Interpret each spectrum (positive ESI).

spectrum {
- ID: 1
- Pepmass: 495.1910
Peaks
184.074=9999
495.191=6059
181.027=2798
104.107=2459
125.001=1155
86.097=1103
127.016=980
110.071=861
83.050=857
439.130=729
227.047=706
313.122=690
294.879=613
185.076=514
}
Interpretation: Ion formula probably C24H28N6O4P+. This ion alone may not settle the call. tR 8.9 min.
Fragment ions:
- 83.050 C5H7O+
- 86.097 C5H12N+
- 104.107 C5H14NO+
- 110.071 C5H8N3+
- 127.016 C2H8O4P+
- 184.074 C5H15NO4P+
- 227.047 C10H12O4P+
- 439.130 C20H20N6O4P+ (loss of C4H8)
- 495.191 C24H28N6O4P+ precursor

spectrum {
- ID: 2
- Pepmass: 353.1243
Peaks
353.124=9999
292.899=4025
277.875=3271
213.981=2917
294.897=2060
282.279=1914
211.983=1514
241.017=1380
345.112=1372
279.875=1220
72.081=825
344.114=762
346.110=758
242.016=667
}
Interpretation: By mass alone: 72.081 C4H10N+. No formula scored well. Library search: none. tR 11.4 min.

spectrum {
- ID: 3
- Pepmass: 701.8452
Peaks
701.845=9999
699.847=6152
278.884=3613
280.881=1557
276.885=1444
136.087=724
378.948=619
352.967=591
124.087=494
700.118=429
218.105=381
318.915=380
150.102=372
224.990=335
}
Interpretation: By mass alone: 150.102 C8H12N3+, 136.087 C7H10N3+, 124.087 C6H10N3+. No formula scored well. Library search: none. tR 7.7 min.

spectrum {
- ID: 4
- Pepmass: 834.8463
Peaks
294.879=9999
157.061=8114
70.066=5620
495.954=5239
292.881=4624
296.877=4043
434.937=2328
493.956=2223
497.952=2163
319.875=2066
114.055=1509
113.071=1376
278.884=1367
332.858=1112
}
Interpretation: By mass alone: 157.061 C6H9N2O3+, 114.055 C5H8NO2+, 113.071 C5H9N2O+, 70.066 C4H8N+. Commonly read as 70.066 (proline immonium), though other structures fit. No formula scored well. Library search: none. tR 7.9 min.

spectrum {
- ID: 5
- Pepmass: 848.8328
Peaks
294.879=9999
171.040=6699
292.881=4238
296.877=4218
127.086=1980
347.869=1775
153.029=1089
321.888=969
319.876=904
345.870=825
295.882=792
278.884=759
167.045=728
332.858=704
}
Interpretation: By mass alone: 171.040 C6H7N2O4+. No formula scored well. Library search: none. tR 8.1 min.

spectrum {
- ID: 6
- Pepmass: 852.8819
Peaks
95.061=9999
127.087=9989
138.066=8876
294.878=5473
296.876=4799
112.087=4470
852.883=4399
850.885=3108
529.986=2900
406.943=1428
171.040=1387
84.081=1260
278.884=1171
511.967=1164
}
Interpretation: By mass alone: 171.040 C6H7N2O4+, 138.066 C6H8N3O+, 112.087 C5H10N3+, 95.061 C5H7N2+, 84.081 C5H10N+. No formula scored well. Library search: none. tR 8.0 min.

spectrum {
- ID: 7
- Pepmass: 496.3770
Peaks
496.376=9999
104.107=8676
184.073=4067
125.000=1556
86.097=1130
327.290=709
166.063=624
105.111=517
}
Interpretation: Probably LPC O-17:0, C25H54NO6P, as [M+H]+. tR 10.9 min.
Fragment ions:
- 86.097 C5H12N+
- 104.107 C5H14NO+
- 125.000 C2H6O4P+
- 166.063 C5H13NO3P+
- 184.073 C5H15NO4P+
- 327.290 C20H39O3+ (loss of C5H16NO3P)
- 496.376 C25H55NO6P+ precursor

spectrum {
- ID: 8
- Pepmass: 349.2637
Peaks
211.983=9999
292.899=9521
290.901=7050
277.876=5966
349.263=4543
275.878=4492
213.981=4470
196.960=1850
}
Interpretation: Ion formula probably C24H33N2+. A better scan would help confirm this. Some main peaks are unassigned, so the spectrum may be mixed. tR 8.2 min.

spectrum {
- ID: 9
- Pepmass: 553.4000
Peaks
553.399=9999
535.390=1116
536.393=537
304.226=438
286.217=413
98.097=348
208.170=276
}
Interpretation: Ion formula probably C34H53N2O4+. tR 8.1 min.
Fragment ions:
- 98.097 C6H12N+
- 208.170 C13H22NO+
- 286.217 C19H28NO+
- 535.390 C34H51N2O3+ (loss of H2O)
- 553.399 C34H53N2O4+ precursor

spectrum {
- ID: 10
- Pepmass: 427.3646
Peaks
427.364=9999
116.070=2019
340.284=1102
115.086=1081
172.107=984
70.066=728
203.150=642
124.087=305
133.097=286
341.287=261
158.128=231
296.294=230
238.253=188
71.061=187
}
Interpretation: Ion formula probably C23H47N4O3+. Class: Carboxylic acids and derivatives. tR 9.1 min.
Fragment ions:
- 70.066 C4H8N+
- 71.061 C3H7N2+
- 115.086 C5H11N2O+
- 116.070 C5H10NO2+
- 124.087 C6H10N3+
- 133.097 C5H13N2O2+
- 158.128 C7H16N3O+
- 203.150 C8H19N4O2+
- 238.253 C16H32N+ (loss of C7H15N3O3)
- 427.364 C23H47N4O3+ precursor

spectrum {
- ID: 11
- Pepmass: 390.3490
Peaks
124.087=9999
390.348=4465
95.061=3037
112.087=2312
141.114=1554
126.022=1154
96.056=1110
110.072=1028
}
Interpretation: [M+H]+ of C24H43N3O; probably histamine-C19:1, CCCCCCCCC=CCCCCCCCCC(=O)NCCc1ncc[nH]1 or a near isomer. tR 11.2 min.
Fragment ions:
- 95.061 C5H7N2+
- 96.056 C4H6N3+
- 110.072 C5H8N3+
- 112.087 C5H10N3+
- 124.087 C6H10N3+
- 390.348 C24H44N3O+ precursor
Structure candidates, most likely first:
- histamine-C19:1, CCCCCCCCC=CCCCCCCCCC(=O)NCCc1ncc[nH]1 as [M+H]+: 0.39
- 3-(1H-imidazol-5-yl)-2-(octadecylamino)propanoic acid, CCCCCCCCCCCCCCCCCCNC(Cc1cnc[nH]1)C(=O)O as [M+H-H2O]+: 0.03
- none of these: 0.58

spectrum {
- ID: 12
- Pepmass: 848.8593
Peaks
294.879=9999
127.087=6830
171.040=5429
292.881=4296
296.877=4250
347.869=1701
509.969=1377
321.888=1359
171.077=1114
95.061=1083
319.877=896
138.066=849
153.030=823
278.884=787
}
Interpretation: By mass alone: 171.077 C7H11N2O3+, 171.040 C6H7N2O4+, 153.030 C6H5N2O3+, 138.066 C6H8N3O+, 95.061 C5H7N2+. No formula scored well. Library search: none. tR 8.0 min.

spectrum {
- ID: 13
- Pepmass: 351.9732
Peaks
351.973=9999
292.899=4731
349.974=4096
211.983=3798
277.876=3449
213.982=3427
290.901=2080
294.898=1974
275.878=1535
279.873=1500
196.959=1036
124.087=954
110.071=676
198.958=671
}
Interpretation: Reads as inorganic or metal-containing ion. tR 8.8 min.

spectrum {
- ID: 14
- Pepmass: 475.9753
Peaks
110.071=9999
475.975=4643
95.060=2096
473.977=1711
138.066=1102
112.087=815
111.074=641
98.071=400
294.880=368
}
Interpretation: By mass alone: 138.066 C6H8N3O+, 112.087 C5H10N3+, 110.071 C5H8N3+, 95.060 C5H7N2+. Commonly read as 110.071 (histidine immonium), though other structures fit. No formula scored well. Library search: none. tR 9.6 min.

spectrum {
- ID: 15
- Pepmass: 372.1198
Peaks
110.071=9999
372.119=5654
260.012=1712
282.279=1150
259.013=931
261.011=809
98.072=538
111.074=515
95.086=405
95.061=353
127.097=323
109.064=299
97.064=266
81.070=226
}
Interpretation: Tentative formulas, best first: C18H18N3O6+ 0.73. Top candidate: [M+H]+ of C18H17N3O6. Under C18H18N3O6+: peaks explained: 110.071 C5H8N3+, 98.072 C4H8N3+, 95.086 C7H11+. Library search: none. tR 11.8 min.

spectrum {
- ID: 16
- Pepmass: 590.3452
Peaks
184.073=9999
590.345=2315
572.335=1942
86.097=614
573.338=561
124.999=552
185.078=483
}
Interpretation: Ion formula probably C29H53NO9P+. tR 7.9 min.
Fragment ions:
- 86.097 C5H12N+
- 124.999 C2H6O4P+
- 184.073 C5H15NO4P+
- 572.335 C29H51NO8P+ (loss of H2O)
- 590.345 C29H53NO9P+ precursor

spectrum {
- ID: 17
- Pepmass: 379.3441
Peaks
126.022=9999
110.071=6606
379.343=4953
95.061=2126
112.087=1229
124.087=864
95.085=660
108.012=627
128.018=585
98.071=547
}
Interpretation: By mass alone: 124.087 C6H10N3+, 112.087 C5H10N3+, 110.071 C5H8N3+, 98.071 C4H8N3+, 95.085 C7H11+, 95.061 C5H7N2+. Commonly read as 110.071 (histidine immonium), though other structures fit. No formula scored well. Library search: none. tR 11.0 min.

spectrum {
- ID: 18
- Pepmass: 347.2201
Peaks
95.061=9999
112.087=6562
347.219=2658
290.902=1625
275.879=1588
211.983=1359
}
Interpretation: By mass alone: 112.087 C5H10N3+, 95.061 C5H7N2+. No formula scored well. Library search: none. tR 9.7 min.

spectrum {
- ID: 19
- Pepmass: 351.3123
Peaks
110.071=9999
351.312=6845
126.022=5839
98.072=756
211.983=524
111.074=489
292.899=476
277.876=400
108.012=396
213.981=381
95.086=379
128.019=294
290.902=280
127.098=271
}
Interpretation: Ion formula probably C20H39N4O+. tR 9.1 min.
Fragment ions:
- 98.072 C4H8N3+
- 110.071 C5H8N3+
- 351.312 C20H39N4O+ precursor

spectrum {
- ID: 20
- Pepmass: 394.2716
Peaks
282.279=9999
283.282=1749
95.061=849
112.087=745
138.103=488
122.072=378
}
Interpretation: Ion formula probably C19H41NO5P+. A better scan would help confirm this. tR 9.6 min.
Fragment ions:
- 282.279 C18H36NO+ (loss of CH5O4P)
Structure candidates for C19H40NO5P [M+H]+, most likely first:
- 2-(hexadecanoylamino)ethyl methyl hydrogen phosphate, CCCCCCCCCCCCCCCC(=O)NCCOP(=O)(O)OC: 0.25
- none of these: 0.75

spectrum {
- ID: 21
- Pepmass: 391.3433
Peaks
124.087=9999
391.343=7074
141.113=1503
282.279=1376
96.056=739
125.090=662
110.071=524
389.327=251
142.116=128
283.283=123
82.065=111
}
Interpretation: Ion formula probably C23H43N4O+. tR 9.8 min.
Fragment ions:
- 96.056 C4H6N3+
- 110.071 C5H8N3+
- 124.087 C6H10N3+
- 141.113 C6H13N4+
- 282.279 C18H36NO+ (loss of C5H7N3)
- 391.343 C23H43N4O+ precursor
Structure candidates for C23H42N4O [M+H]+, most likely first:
- CCCCCCC=CCCCCCCCCC(=O)NCCCc1cnc(N)[nH]1 (in silico): 0.14
- none of these: 0.86

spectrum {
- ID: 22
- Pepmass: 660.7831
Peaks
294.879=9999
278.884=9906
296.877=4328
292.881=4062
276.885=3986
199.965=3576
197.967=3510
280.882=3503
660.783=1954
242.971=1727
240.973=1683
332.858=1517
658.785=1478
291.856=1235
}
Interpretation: Reads as inorganic or metal-containing ion. tR 8.6 min.

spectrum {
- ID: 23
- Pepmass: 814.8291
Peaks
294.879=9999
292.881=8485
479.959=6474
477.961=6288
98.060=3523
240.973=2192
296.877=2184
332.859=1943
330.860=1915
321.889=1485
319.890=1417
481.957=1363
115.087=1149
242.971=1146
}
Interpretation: By mass alone: 115.087 C5H11N2O+, 98.060 C5H8NO+. No formula scored well. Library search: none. tR 8.3 min.

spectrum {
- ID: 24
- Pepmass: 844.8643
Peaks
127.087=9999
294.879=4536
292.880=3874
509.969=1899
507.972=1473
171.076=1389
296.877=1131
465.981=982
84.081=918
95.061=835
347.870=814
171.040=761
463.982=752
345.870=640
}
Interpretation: By mass alone: 171.076 C7H11N2O3+, 171.040 C6H7N2O4+, 95.061 C5H7N2+, 84.081 C5H10N+. No formula scored well. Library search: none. tR 8.0 min.

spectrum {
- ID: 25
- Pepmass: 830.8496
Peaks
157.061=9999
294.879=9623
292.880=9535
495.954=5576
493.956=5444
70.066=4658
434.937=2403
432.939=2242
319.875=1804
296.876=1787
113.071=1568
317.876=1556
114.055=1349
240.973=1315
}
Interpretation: By mass alone: 157.061 C6H9N2O3+, 114.055 C5H8NO2+, 113.071 C5H9N2O+, 70.066 C4H8N+. Commonly read as 70.066 (proline immonium), though other structures fit. No formula scored well. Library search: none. tR 7.9 min.

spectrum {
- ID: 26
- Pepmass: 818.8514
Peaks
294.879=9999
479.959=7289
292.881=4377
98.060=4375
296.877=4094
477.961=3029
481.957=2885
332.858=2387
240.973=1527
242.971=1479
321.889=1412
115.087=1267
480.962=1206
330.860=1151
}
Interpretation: By mass alone: 115.087 C5H11N2O+, 98.060 C5H8NO+. No formula scored well. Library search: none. tR 8.4 min.

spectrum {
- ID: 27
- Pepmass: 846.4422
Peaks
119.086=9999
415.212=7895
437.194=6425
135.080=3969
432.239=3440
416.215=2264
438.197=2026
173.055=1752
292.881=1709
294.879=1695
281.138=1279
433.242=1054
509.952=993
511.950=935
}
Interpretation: By mass alone: 119.086 C9H11+. No formula scored well. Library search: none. tR 8.6 min.

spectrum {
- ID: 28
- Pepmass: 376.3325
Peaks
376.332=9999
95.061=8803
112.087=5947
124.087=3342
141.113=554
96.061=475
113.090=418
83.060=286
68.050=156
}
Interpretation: Tentatively the lipid FA 18:1 amide of histamine (C23H41N3O, [M+H]+). tR 10.3 min.
Fragment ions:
- 95.061 C5H7N2+
- 112.087 C5H10N3+
- 124.087 C6H10N3+
- 376.332 C23H42N3O+ precursor

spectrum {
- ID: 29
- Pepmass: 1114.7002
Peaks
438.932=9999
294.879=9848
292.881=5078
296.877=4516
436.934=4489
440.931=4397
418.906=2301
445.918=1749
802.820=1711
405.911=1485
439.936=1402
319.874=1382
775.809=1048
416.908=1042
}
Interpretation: No formula scored well. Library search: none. tR 8.7 min.

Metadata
Organism or sample type: Verongula (sponge)
Extract: dichloromethane-methanol (1:1)
Material: frozen sponge tissue
Method: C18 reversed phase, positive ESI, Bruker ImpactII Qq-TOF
Setting: Florida Keys
Data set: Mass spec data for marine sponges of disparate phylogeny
